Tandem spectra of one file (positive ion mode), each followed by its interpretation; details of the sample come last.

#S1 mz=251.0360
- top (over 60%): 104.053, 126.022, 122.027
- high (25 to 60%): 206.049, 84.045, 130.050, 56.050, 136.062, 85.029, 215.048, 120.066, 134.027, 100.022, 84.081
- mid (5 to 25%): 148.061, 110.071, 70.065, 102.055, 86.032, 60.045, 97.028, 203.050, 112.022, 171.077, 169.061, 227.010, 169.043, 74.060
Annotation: [2M+H]+ of C2H7NO3S; best candidate, uncertain: Taurine, NCCS(=O)(=O)O. Another ion of the same compound would help confirm this. Retention 0.3 min.
Fragment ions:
- 56.050 C3H6N+
- 60.045 C2H6NO+
- 70.065 C4H8N+
- 74.060 C3H8NO+
- 84.045 C4H6NO+
- 85.029 C4H5O2+
- 100.022 C4H6NS+
- 102.055 C4H8NO2+
- 104.053 C4H10NS+
- 120.066 C4H10NO3+
- 122.027 C3H8NO2S+
- 126.022 C2H8NO3S+
- 134.027 C4H8NO2S+

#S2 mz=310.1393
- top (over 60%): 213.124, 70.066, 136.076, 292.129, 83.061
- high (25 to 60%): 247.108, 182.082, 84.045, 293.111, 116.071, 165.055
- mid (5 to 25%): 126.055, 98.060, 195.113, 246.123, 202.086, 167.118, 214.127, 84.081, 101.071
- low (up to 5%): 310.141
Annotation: Tentatively Gln-Tyr, NC(=O)CCC(N)C(=O)NC(Cc1ccc(O)cc1)C(=O)O or a related isomer (C14H19N3O5, [M+H]+). Likely class: Carboxylic acids and derivatives. Retention 0.4 min.
Possible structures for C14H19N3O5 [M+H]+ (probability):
- Gln-Tyr, NC(=O)CCC(N)C(=O)NC(Cc1ccc(O)cc1)C(=O)O (0.53)
- other (0.47)
Fragment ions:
- 70.066 C4H8N+
- 83.061 C4H7N2+
- 84.045 C4H6NO+
- 84.081 C5H10N+
- 98.060 C5H8NO+
- 101.071 C4H9N2O+
- 116.071 C5H10NO2+
- 126.055 C6H8NO2+
- 136.076 C8H10NO+
- 165.055 C9H9O3+
- 167.118 C9H15N2O+
- 182.082 C9H12NO3+
- 195.113 C10H15N2O2+
- 202.086 C12H12NO2+
- 213.124 C10H17N2O3+ loss of C4H3NO2
- 246.123 C13H16N3O2+ loss of CH2O2 + H2O
- 247.108 C13H15N2O3+ loss of CH5NO2
- 292.129 C14H18N3O4+ loss of H2O
- 310.141 C14H20N3O5+ precursor

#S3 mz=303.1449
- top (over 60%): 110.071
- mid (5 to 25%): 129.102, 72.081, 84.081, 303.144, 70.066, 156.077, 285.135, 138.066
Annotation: Tentatively Histidinyl-Phenylalanine, NC(Cc1cnc[nH]1)C(=O)NC(Cc1ccccc1)C(=O)O or a related isomer (C15H18N4O3, [M+H]+). Retention 0.4 min.
Possible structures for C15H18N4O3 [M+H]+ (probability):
- Histidinyl-Phenylalanine, NC(Cc1cnc[nH]1)C(=O)NC(Cc1ccccc1)C(=O)O (0.34)
- Phe-his, NC(Cc1ccccc1)C(=O)NC(Cc1cnc[nH]1)C(=O)O (0.05)
- other (0.61)
Fragment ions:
- 70.066 C4H8N+
- 72.081 C4H10N+
- 84.081 C5H10N+
- 110.071 C5H8N3+
- 129.102 C6H13N2O+
- 138.066 C6H8N3O+
- 156.077 C6H10N3O2+
- 285.135 C15H17N4O2+ loss of H2O
- 303.144 C15H19N4O3+ precursor

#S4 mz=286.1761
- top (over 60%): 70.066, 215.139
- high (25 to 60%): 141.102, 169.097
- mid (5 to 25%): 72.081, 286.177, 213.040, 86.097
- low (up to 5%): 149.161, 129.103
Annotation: Tentatively Ala-Pro-Val, CC(N)C(=O)N1CCCC1C(=O)NC(C(=O)O)C(C)C or a related isomer (C13H23N3O4, [M+H]+). Retention 0.5 min.
Possible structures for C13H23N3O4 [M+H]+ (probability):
- Ala-Pro-Val, CC(N)C(=O)N1CCCC1C(=O)NC(C(=O)O)C(C)C (0.66)
- other (0.34)
Fragment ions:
- 70.066 C4H8N+
- 72.081 C4H10N+
- 86.097 C5H12N+
- 129.103 C6H13N2O+
- 141.102 C7H13N2O+
- 169.097 C8H13N2O2+
- 215.139 C10H19N2O3+ loss of C3H5NO
- 286.177 C13H24N3O4+ precursor

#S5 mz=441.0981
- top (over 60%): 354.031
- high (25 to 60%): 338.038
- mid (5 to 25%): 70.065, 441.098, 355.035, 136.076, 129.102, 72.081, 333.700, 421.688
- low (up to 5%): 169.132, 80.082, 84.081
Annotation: Tentative formulas, best first: C14H21N2O14+ (71% of fragment height). If right, neutral C14H20N2O14, [M+H]+. Assuming C14H21N2O14+: fragment formulas: 354.031 C10H12NO13+, 136.076 C8H10NO+, 129.102 C6H13N2O+, 84.081 C5H10N+, 72.081 C4H10N+, 70.065 C4H8N+. Retention 0.5 min.

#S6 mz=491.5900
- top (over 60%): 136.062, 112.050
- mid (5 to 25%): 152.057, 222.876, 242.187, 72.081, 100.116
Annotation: Fragments with one fitting formula: 112.050 C4H6N3O+, 72.081 C4H10N+. Retention 0.5 min.

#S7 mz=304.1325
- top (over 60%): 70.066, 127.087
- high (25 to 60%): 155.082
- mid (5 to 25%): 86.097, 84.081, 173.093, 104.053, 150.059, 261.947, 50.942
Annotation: Likely formula C12H21N3O4S ([M+H]+, ion C12H22N3O4S+). Retention 0.6 min.
Possible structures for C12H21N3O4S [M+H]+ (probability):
- Gly-Pro-Met, CSCCC(NC(=O)C1CCCN1C(=O)CN)C(=O)O (0.13)
- other (0.87)
Fragment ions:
- 70.066 C4H8N+
- 84.081 C5H10N+
- 86.097 C5H12N+
- 104.053 C4H10NS+
- 127.087 C6H11N2O+
- 150.059 C5H12NO2S+
- 155.082 C7H11N2O2+
- 173.093 C7H13N2O3+

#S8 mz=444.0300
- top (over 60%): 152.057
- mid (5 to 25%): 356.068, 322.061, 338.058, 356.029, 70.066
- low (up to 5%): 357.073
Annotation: Tentatively Guanosine diphosphate, Nc1nc(=O)c2ncn(C3OC(COP(=O)(O)OP(=O)(O)O)C(O)C3O)c2[nH]1 or a related isomer (C10H15N5O11P2, [M+H]+). Retention 0.6 min.
Possible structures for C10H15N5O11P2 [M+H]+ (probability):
- Guanosine diphosphate, Nc1nc(=O)c2ncn(C3OC(COP(=O)(O)OP(=O)(O)O)C(O)C3O)c2[nH]1 (0.47)
- N=C1c2ncn(C3OC(COP(=O)(O)OP(=O)(O)O)C(O)C3O)c2NC2ON12 (0.03)
- other (0.50)
Fragment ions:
- 70.066 C4H8N+
- 152.057 C5H6N5O+

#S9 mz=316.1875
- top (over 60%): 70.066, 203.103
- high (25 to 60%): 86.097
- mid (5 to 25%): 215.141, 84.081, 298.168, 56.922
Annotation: Tentatively Leu-Pro-Ser, CC(C)CC(N)C(=O)N1CCCC1C(=O)NC(CO)C(=O)O or a related isomer (C14H25N3O5, [M+H]+). Retention 0.6 min.
Possible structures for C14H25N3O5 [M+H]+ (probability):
- Ile-Pro-Ser, CCC(C)C(N)C(=O)N1CCCC1C(=O)NC(CO)C(=O)O (0.30)
- Leu-Pro-Ser, CC(C)CC(N)C(=O)N1CCCC1C(=O)NC(CO)C(=O)O (0.03)
- other (0.67)
Fragment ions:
- 70.066 C4H8N+
- 84.081 C5H10N+
- 86.097 C5H12N+
- 203.103 C8H15N2O4+

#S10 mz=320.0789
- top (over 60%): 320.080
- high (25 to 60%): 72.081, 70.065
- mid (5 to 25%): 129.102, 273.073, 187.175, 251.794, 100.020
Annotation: [M+Na]+ of C11H15N5O3S; best candidate, uncertain: 5'-methylthioadenosine, CSCC1OC(n2cnc3c(N)ncnc32)C(O)C1O. Another ion of the same compound would help confirm this. Retention 1.0 min.
Fragment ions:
- 70.065 C4H8N+
- 72.081 C4H10N+
- 100.020 C2H7NNaS+
- 129.102 C6H13N2O+
- 320.080 C11H15N5NaO3S+ precursor

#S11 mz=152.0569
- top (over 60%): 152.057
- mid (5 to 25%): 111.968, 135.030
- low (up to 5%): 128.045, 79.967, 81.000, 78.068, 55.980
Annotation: Tentative composition C5H6N5O+. Retention 1.9 min.

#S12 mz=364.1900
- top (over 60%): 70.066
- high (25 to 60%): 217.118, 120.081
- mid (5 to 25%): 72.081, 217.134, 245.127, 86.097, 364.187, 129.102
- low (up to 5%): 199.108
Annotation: Tentative formulas, best first: C15H30N3O5S+ (96% of fragment height). Fragments with one fitting formula: 129.102 C6H13N2O+, 120.081 C8H10N+, 86.097 C5H12N+, 72.081 C4H10N+, 70.066 C4H8N+. Possible markers: 120.081 (phenylalanine immonium), 70.066 (proline immonium). Retention 2.1 min.

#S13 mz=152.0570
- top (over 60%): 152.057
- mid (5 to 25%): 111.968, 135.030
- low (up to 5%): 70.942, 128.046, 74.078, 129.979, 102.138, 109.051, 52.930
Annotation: Composition C5H6N5O+; not identified further. Retention 2.4 min.

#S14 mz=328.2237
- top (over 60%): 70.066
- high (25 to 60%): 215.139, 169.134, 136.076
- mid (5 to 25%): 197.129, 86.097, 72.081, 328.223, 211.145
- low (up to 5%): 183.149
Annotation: Tentatively Ile-Pro-Val, CCC(C)C(N)C(=O)N1CCCC1C(=O)NC(C(=O)O)C(C)C or a related isomer (C16H29N3O4, [M+H]+). Retention 2.4 min.
Fragment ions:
- 70.066 C4H8N+
- 72.081 C4H10N+
- 86.097 C5H12N+
- 136.076 C8H10NO+
- 169.134 C9H17N2O+
- 183.149 C10H19N2O+
- 197.129 C10H17N2O2+
- 211.145 C11H19N2O2+
- 215.139 C10H19N2O3+
- 328.223 C16H30N3O4+ precursor

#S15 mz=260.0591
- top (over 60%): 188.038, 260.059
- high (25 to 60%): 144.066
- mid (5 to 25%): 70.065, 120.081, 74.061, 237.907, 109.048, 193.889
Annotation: Tentative formulas, best first: C10H14NO5S+ (79% of fragment height). If right, neutral C10H13NO5S, [M+H]+. Assuming C10H14NO5S+: assigned ions: 188.038 C7H10NO3S+, 144.066 C6H10NO3+, 120.081 C8H10N+, 74.061 C3H8NO+, 70.065 C4H8N+. Retention 2.5 min.

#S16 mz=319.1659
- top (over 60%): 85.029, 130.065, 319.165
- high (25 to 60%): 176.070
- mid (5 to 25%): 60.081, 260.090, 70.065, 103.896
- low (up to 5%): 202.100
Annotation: [M+H]+ of C17H22N2O4; best candidate, uncertain: C[N+](C)(C)CC(CC(=O)[O-])OC(=O)Cc1c[nH]c2ccccc12. Likely class: Indoles and derivatives. Retention 2.7 min.
Possible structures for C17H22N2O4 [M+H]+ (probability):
- C[N+](C)(C)CC(CC(=O)[O-])OC(=O)Cc1c[nH]c2ccccc12 (0.62)
- other (0.38)
Fragment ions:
- 60.081 C3H10N+
- 70.065 C4H8N+
- 85.029 C4H5O2+
- 130.065 C9H8N+
- 176.070 C10H10NO2+
- 319.165 C17H23N2O4+ precursor

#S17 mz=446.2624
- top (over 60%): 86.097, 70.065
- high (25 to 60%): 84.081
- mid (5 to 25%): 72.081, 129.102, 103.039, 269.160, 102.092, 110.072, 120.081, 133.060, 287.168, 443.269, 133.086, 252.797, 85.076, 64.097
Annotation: Fragments with one fitting formula: 129.102 C6H13N2O+, 120.081 C8H10N+, 103.039 C4H7O3+, 102.092 C5H12NO+, 86.097 C5H12N+, 85.076 C4H9N2+, 84.081 C5H10N+, 72.081 C4H10N+, 70.065 C4H8N+. Possible markers: 86.097 (leucine or isoleucine immonium), 84.081 (lysine or pipecolate immonium), 70.065 (proline immonium). Retention 2.7 min.

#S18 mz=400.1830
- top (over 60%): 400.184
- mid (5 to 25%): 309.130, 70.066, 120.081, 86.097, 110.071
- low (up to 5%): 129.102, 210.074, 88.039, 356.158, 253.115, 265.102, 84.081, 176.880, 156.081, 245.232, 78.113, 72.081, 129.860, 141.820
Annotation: Likely formula C19H27N3O5 ([M+Na]+, ion C19H27N3NaO5+). Another ion of the same compound would help confirm this. Retention 2.7 min.
Fragment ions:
- 70.066 C4H8N+
- 72.081 C4H10N+
- 84.081 C5H10N+
- 86.097 C5H12N+
- 88.039 C3H6NO2+
- 110.071 C5H8N3+
- 120.081 C8H10N+
- 129.102 C6H13N2O+
- 156.081 C11H10N+
- 210.074 C8H13NNaO4+
- 253.115 C10H18N2NaO4+
- 309.130 C12H20N3NaO5+•
- 356.158 C17H23N3NaO4+ loss of C2H4O
- 400.184 C19H27N3NaO5+ precursor

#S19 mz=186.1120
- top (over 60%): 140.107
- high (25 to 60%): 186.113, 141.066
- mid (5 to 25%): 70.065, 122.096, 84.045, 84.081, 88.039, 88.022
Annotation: Likely formula C9H15NO3 ([M+H]+, ion C9H16NO3+). Retention 2.7 min.
Fragment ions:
- 70.065 C4H8N+
- 84.045 C4H6NO+
- 84.081 C5H10N+
- 88.039 C3H6NO2+ loss of C6H10O
- 122.096 C8H12N+ loss of CH2O2 + H2O
- 140.107 C8H14NO+ loss of CH2O2
- 186.113 C9H16NO3+ precursor

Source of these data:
Organism: Mus musculus
MS platform: Q Exactive
Preparation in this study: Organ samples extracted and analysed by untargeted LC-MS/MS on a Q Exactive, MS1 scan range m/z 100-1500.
Run details: sex: female; material: spleen
Title: ABX 3D Mouse Plates 22-28
